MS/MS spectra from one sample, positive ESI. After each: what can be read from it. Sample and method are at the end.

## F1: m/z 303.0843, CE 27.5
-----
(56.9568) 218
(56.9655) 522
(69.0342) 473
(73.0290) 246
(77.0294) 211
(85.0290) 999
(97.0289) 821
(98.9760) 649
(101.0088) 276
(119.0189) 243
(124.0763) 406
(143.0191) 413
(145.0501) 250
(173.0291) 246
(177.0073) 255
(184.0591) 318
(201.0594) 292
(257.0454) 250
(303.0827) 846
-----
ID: Fragments with one fitting formula: 97.0289 C5H5O2+, 85.0290 C4H5O2+, 69.0342 C4H5O+. Formula: undetermined. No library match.

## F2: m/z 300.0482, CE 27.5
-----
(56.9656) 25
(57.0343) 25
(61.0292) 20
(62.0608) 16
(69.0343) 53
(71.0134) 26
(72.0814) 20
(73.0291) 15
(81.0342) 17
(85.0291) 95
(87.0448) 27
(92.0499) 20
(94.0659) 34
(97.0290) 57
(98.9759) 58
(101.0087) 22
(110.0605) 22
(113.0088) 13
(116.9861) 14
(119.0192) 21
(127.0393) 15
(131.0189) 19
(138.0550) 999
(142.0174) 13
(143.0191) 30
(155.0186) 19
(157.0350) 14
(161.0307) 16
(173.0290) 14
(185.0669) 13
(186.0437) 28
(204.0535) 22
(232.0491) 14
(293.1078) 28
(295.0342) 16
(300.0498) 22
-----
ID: Tentative formulas, best first: C8H15NO9P+, score 0.62; C10H15KNO7+, score 0.21; C13H11NNaO6+, score 0.17. Under C8H15NO9P+: fragments: 138.0550 C7H8NO2+, 97.0290 C5H5O2+, 85.0291 C4H5O2+, 69.0343 C4H5O+. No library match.

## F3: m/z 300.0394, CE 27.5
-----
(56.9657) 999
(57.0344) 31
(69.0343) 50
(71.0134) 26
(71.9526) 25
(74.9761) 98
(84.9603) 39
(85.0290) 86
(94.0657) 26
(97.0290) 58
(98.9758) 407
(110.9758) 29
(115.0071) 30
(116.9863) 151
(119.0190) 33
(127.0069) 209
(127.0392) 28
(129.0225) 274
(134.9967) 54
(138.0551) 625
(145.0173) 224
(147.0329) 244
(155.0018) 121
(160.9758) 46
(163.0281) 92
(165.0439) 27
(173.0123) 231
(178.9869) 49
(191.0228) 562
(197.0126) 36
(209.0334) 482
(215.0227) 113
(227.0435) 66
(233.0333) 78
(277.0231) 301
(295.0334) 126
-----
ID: Fragments with one fitting formula: 138.0551 C7H8NO2+, 97.0290 C5H5O2+, 85.0290 C4H5O2+. Formula: undetermined. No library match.

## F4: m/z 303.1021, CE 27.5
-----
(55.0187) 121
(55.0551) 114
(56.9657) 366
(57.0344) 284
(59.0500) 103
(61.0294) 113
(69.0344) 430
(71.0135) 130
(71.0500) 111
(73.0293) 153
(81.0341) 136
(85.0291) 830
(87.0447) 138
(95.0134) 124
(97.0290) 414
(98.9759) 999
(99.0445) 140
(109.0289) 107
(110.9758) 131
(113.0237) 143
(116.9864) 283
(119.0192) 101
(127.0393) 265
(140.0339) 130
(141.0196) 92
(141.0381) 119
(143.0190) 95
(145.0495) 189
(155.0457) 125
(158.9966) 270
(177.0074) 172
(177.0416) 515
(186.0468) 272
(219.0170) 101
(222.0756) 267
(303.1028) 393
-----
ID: Fragments with one fitting formula: 127.0393 C6H7O3+, 97.0290 C5H5O2+, 85.0291 C4H5O2+. Formula: undetermined. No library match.

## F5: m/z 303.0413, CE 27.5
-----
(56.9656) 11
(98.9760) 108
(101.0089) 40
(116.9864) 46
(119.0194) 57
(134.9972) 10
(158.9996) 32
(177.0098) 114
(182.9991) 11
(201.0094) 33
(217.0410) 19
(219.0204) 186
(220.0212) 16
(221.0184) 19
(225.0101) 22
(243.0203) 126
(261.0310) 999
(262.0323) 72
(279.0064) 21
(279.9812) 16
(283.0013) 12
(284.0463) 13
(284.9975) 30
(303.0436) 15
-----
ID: Neutral losses: C2H2O to 261.0310, C2H4O2 to 243.0203. Tentative formulas, best first: C11H13Cl2N4O2+, score 0.39; C12H12N2NaO4S+, score 0.14. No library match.

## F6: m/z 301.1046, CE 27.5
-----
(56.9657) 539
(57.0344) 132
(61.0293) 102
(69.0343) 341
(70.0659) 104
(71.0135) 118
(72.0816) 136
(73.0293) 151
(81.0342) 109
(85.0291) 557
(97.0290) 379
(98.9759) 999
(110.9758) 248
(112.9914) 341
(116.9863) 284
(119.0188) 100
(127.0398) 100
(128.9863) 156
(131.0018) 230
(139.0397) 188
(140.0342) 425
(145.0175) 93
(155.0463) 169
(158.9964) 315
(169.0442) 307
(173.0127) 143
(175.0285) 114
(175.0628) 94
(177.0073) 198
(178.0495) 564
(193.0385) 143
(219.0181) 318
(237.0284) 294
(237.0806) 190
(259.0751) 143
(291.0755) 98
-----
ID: Neutral losses: C6H10O4 to 155.0463. Fragments with one fitting formula: 140.0342 C6H6NO3+, 97.0290 C5H5O2+, 85.0291 C4H5O2+. Formula: undetermined. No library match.

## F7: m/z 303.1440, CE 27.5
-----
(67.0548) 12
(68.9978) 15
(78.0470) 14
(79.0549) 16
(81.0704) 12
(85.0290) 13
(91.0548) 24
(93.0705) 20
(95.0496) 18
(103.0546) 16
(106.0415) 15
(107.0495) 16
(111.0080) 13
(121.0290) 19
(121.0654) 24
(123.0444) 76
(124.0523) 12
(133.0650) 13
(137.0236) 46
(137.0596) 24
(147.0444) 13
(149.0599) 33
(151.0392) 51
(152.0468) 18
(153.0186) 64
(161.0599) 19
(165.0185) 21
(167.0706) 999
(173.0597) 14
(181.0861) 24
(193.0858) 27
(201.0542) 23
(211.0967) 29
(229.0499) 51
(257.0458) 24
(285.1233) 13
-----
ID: Ion C14H23O7+, likely [M+H]+ of C14H22O7; structure open. Estimated probability 0.83.

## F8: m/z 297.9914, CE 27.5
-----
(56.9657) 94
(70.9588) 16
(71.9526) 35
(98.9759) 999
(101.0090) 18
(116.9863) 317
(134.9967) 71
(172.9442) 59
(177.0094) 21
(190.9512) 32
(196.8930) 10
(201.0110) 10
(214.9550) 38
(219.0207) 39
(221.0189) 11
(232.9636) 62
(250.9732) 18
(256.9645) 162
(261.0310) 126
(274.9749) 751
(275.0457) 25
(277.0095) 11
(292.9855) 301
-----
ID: Likely inorganic or metal-containing ion. Estimated probability 0.80.

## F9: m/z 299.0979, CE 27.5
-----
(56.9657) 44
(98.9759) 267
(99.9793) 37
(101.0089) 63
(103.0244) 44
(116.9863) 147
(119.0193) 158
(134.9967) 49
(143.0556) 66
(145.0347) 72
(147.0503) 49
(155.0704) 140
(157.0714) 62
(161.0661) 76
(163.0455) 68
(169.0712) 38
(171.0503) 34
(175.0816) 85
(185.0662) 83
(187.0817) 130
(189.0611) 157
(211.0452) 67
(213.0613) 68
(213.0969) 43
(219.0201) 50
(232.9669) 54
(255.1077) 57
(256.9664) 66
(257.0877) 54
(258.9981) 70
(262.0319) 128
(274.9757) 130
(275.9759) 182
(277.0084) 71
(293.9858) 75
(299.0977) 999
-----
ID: Neutral losses: C2H2O to 257.0877, CO2 to 255.1077, C3H2O3 to 213.0969. Formula: undetermined. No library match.

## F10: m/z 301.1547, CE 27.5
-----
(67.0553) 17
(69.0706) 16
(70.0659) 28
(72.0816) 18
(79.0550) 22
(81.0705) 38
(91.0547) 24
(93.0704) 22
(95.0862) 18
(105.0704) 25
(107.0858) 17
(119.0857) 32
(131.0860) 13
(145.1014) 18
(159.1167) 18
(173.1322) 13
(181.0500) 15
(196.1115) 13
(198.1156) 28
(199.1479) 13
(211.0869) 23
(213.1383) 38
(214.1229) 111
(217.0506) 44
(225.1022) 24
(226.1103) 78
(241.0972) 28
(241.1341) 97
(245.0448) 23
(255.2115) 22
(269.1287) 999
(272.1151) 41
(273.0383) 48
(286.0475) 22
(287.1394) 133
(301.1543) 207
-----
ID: Neutral losses: CH4O to 269.1287. Fragment formulas: 287.1394 C16H19N2O3+, 269.1287 C16H17N2O2+. Ion C17H21N2O3+, likely [M+H]+ of C17H20N2O3; structure open. Estimated probability 0.86.

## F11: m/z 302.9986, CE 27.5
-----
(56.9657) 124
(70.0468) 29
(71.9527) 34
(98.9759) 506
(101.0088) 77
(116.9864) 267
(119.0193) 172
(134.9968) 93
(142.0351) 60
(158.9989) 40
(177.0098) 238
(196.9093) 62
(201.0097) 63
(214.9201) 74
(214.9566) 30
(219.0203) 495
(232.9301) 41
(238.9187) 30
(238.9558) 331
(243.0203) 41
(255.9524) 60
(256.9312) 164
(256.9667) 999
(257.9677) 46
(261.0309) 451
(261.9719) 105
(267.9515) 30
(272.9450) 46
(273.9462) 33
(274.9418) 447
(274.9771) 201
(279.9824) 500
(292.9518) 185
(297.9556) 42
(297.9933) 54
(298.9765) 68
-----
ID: Likely metal adduct ion. Estimated probability 0.56.

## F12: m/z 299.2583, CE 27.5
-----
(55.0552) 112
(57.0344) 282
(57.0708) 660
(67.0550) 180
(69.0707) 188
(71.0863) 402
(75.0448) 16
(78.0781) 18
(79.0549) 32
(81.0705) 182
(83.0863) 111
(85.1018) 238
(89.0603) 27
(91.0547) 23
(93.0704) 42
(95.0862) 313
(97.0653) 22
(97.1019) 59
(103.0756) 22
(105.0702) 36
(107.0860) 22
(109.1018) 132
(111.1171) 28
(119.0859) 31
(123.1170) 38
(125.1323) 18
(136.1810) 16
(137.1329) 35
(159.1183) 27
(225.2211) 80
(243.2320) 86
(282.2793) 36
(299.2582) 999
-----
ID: A weak lead: MG 15:0, C18H36O4, [M+H-H2O]+. Estimated probability 0.52.

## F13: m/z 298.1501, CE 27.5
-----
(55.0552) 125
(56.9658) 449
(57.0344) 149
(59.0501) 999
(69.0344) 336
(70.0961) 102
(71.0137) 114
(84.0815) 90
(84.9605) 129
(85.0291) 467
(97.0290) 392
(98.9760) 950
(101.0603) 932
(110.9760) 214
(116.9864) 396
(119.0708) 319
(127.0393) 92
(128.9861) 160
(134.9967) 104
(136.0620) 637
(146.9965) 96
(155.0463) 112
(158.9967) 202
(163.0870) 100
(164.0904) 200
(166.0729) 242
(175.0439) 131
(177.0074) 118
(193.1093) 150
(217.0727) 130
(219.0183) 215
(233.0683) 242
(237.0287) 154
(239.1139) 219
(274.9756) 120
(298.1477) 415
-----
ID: Main product ions: 101.0603 C5H9O2+, 97.0290 C5H5O2+, 85.0291 C4H5O2+, 59.0501 C3H7O+. Best ion formula, uncertain: C11H24NO8+.

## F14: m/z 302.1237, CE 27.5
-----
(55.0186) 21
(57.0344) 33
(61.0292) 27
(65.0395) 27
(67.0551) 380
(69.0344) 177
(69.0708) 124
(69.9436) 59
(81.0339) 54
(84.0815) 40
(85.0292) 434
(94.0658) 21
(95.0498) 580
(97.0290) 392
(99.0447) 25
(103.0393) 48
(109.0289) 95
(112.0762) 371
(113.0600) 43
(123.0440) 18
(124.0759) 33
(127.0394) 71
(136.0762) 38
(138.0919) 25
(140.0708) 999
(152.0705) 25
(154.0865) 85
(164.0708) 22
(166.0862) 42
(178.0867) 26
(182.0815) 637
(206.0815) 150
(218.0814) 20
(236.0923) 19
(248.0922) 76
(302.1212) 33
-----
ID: Neutral losses: C6H10O5 to 140.0708. Ion C13H20NO7+, likely [M+H]+ of C13H19NO7; structure open. Estimated probability 0.86.
Chance of each structure for C13H19NO7 [M+H]+: CCC1=C(C)C(=O)N(C2OC(CO)C(O)C(O)C2O)C1=O: 0.39; not listed: 0.61

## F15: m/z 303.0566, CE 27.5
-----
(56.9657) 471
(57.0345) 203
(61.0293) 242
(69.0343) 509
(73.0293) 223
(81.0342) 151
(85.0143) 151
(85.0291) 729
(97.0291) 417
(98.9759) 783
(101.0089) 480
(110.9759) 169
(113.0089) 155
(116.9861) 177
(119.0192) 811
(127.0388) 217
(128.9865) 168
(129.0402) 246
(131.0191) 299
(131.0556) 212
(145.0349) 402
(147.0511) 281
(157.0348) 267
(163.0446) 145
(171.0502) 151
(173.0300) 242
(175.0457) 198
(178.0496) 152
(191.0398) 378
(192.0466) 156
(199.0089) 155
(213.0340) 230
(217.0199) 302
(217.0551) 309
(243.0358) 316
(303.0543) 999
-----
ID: Neutral losses: C2H4O2 to 243.0358. Fragments with one fitting formula: 97.0291 C5H5O2+, 85.0291 C4H5O2+, 73.0293 C3H5O2+. Formula: undetermined. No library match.

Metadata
Organism listed for the study: Euonymus alatus
MS platform: Q Exactive
Data set: Reference metabolome of Euonymus alatus, several tissues, redundant spectra removed
